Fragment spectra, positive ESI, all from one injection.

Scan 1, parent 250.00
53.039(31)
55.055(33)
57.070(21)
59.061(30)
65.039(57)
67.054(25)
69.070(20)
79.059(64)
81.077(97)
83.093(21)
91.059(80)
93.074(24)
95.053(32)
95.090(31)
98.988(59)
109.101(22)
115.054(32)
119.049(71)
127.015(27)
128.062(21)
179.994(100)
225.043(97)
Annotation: Reads as siloxane background ion. A better scan would help confirm this. tR 15.3 min.

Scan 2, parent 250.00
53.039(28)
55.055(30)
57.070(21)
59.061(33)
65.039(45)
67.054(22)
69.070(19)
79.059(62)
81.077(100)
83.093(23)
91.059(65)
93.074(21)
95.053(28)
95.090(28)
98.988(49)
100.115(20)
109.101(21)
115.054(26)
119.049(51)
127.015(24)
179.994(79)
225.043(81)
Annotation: Reads as siloxane background ion. A better scan would help confirm this. tR 15.3 min.

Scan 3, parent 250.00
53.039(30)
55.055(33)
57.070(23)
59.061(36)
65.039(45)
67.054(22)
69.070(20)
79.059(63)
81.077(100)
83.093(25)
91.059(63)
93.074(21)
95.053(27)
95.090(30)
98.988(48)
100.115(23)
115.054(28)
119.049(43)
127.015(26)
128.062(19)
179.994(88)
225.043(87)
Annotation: Reads as siloxane background ion. A better scan would help confirm this. tR 15.3 min.

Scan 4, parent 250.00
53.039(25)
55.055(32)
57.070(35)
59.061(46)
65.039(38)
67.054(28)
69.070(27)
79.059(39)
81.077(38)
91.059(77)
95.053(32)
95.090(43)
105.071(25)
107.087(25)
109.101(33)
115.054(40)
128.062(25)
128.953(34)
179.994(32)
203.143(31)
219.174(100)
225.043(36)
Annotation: Reads as siloxane background ion. A better scan would help confirm this. tR 16.0 min.

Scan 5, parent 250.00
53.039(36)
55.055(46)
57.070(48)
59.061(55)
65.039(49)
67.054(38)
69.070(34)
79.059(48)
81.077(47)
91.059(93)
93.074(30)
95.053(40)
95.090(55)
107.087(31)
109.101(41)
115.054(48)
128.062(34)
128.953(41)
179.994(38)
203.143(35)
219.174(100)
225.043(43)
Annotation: Reads as siloxane background ion. A better scan would help confirm this. tR 16.0 min.

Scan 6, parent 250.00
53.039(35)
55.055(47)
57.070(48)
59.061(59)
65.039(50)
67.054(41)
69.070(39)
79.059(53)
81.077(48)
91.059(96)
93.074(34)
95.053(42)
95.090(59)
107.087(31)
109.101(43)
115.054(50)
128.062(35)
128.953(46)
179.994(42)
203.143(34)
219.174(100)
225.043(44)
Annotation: Reads as siloxane background ion. A better scan would help confirm this. tR 16.0 min.

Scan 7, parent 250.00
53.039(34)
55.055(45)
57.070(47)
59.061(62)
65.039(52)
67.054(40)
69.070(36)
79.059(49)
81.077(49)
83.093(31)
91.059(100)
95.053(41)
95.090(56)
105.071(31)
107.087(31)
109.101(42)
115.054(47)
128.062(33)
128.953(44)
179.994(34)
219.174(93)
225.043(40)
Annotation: Reads as siloxane background ion. A better scan would help confirm this. tR 16.0 min.

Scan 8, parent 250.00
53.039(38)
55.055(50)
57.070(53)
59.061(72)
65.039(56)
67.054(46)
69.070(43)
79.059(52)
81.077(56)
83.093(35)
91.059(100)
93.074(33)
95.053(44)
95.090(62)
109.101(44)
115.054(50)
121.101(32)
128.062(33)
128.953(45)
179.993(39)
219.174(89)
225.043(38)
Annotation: Reads as siloxane background ion. A better scan would help confirm this. tR 16.0 min.

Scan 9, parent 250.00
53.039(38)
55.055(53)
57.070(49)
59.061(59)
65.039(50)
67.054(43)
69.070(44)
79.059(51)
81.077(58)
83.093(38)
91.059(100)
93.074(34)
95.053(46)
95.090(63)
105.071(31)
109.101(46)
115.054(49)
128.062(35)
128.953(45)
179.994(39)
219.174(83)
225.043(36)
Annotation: Reads as siloxane background ion. A better scan would help confirm this. tR 16.0 min.

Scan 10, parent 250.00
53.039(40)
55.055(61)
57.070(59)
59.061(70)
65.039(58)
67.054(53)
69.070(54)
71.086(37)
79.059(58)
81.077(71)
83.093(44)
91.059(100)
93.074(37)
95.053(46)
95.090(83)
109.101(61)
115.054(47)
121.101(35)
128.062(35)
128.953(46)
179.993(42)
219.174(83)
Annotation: Reads as siloxane background ion. A better scan would help confirm this. tR 16.1 min.

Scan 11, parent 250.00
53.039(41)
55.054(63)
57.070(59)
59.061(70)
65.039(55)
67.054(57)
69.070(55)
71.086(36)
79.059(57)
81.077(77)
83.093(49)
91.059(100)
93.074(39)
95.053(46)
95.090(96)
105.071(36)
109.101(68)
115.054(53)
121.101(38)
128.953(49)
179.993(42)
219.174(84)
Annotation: Reads as siloxane background ion. A better scan would help confirm this. tR 16.1 min.

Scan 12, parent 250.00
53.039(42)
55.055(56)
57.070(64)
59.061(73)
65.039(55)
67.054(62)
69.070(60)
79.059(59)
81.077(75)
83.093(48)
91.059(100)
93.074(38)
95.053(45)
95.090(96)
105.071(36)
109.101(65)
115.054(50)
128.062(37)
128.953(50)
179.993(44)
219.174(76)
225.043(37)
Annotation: Reads as siloxane background ion. A better scan would help confirm this. tR 16.1 min.

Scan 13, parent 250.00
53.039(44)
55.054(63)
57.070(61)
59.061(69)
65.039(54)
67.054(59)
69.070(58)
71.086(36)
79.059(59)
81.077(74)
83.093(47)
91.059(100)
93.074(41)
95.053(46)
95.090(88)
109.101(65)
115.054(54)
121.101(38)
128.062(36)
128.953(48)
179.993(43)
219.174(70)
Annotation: Reads as siloxane background ion. A better scan would help confirm this. tR 16.1 min.

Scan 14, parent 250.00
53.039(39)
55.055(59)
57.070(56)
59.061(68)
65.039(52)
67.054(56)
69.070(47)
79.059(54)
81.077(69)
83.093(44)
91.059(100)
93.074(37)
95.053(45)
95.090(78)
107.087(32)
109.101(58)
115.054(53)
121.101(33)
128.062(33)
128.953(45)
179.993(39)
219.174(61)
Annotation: Reads as siloxane background ion. A better scan would help confirm this. tR 16.1 min.

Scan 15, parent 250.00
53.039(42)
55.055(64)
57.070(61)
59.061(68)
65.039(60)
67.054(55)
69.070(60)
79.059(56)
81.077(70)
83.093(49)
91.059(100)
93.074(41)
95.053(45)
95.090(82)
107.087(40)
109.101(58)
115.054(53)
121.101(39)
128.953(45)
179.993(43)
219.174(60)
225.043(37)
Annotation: Reads as siloxane background ion. A better scan would help confirm this. tR 16.1 min.

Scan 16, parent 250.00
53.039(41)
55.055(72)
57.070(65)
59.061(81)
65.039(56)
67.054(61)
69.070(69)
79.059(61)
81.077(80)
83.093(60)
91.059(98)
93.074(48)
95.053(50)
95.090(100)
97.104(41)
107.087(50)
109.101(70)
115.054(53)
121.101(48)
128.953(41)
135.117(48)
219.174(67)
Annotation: Reads as siloxane background ion. A better scan would help confirm this. tR 16.1 min.

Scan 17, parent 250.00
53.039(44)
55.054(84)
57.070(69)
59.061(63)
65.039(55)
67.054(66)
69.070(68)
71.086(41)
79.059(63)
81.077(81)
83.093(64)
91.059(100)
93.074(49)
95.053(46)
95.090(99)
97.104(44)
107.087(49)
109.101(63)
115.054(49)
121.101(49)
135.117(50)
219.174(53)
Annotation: Reads as siloxane background ion. A better scan would help confirm this. tR 16.1 min.

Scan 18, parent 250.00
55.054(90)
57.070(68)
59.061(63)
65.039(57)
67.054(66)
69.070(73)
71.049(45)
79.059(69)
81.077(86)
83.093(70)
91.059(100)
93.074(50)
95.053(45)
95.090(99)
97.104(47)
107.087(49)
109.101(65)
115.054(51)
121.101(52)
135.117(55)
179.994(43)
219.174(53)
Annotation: Reads as siloxane background ion. A better scan would help confirm this. tR 16.1 min.

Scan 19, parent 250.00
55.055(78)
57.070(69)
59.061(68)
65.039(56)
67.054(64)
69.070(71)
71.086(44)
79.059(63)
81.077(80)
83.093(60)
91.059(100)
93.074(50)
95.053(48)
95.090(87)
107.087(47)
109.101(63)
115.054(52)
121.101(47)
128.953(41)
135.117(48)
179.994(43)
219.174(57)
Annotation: Reads as siloxane background ion. A better scan would help confirm this. tR 16.1 min.

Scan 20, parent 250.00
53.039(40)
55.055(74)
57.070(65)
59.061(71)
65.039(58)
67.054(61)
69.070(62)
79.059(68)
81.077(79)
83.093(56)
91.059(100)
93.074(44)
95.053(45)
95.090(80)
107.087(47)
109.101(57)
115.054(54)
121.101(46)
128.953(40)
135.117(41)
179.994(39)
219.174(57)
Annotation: Reads as siloxane background ion. A better scan would help confirm this. tR 16.2 min.

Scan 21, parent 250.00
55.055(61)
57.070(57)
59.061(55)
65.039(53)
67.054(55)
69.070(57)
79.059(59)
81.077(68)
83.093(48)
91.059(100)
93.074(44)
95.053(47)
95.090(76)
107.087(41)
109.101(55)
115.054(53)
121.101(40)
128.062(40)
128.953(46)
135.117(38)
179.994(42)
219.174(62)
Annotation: Reads as siloxane background ion. A better scan would help confirm this. tR 16.2 min.

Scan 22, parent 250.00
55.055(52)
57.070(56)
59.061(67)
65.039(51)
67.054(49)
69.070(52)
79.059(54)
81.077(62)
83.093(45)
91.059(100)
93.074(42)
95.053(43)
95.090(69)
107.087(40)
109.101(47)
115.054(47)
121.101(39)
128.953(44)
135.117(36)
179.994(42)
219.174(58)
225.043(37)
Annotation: Reads as siloxane background ion. A better scan would help confirm this. tR 16.2 min.

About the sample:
Instrument: Q Exactive HF-X
Study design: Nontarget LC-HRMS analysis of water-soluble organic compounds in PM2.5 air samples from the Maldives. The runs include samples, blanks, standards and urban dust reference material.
This injection: run type: standard; material: retention time index standard mix; extract: water (water-soluble organic compounds)
Dataset: MCOH LC-Orbitrap HRMS ESI+ WSOC Dataset
